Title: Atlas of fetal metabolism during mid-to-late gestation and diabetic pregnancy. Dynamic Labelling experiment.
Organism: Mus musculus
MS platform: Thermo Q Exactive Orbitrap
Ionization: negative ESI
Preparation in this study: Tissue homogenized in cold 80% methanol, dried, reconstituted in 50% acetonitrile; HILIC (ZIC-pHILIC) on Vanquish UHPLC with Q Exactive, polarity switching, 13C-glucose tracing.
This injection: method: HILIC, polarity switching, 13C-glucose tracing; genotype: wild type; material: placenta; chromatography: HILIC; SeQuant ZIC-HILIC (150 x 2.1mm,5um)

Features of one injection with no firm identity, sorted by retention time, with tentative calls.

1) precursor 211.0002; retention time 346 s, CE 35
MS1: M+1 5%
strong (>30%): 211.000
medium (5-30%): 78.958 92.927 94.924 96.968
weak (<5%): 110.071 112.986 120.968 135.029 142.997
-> The ion is C5H8O7P-. A better scan would help confirm this.

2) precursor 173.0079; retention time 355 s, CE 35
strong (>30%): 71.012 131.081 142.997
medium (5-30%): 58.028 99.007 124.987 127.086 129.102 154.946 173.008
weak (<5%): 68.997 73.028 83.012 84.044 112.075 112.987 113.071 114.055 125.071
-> The ion is C6H5O6-. A better scan would help confirm this. Some main peaks are unassigned, so the spectrum may be mixed. The spectrum may be mixed.

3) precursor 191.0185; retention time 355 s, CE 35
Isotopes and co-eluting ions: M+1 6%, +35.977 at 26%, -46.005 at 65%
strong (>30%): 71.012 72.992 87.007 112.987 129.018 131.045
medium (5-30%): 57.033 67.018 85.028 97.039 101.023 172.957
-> Ion formula probably C6H7O7-.
